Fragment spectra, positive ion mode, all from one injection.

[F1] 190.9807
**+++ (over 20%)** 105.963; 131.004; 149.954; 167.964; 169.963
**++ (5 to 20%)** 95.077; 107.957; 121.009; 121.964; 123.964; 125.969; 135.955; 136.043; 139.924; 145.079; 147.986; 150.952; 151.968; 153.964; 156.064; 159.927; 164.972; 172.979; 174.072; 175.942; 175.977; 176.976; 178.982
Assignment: Reads as inorganic or metal-containing ion. A better scan would help confirm this. (p = 0.77). It comes off at 530 s.

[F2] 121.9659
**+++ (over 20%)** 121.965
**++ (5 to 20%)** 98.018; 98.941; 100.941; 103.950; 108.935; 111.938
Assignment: Reads as inorganic or metal-containing ion. (p = 0.80). It comes off at 534 s.

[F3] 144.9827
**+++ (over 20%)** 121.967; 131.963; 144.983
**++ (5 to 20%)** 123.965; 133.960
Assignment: Ion formula probably C2H7ClO3P+. A better scan would help confirm this. Some main peaks are unassigned, so the spectrum may be mixed. It comes off at 534 s.

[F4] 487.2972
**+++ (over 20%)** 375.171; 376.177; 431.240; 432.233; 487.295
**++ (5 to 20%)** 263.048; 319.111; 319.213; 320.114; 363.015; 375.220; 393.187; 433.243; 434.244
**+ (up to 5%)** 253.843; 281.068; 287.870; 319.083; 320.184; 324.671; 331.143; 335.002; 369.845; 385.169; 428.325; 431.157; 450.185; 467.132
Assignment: Ion formula probably C29H44O4P+. A better scan would help confirm this. It comes off at 540 s.

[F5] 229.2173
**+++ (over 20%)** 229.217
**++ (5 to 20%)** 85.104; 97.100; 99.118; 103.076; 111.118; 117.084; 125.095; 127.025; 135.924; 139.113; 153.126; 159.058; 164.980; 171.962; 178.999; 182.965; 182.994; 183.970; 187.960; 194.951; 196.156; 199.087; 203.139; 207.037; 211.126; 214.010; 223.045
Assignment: Composition C14H29O2+; not identified further. A better scan would help confirm this. Some main peaks are unassigned, so the spectrum may be mixed. It comes off at 544 s.

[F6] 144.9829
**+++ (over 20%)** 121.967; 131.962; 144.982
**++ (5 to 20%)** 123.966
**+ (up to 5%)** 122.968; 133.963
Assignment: Ion formula probably C2H7ClO3P+. A better scan would help confirm this. Some main peaks are unassigned, so the spectrum may be mixed. It comes off at 558 s.

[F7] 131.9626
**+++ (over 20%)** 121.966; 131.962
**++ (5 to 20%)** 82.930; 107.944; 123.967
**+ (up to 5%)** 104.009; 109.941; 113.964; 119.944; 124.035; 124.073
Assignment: Reads as inorganic or metal-containing ion. A better scan would help confirm this. (p = 0.70). It comes off at 558 s.

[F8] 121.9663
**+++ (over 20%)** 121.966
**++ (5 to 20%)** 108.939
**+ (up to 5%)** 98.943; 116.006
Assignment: Reads as inorganic or metal-containing ion. A better scan would help confirm this. (p = 0.72). It comes off at 566 s.

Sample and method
Organism or sample type: Citrus sinensis
Mass spectrometer: maXis 4G
Sample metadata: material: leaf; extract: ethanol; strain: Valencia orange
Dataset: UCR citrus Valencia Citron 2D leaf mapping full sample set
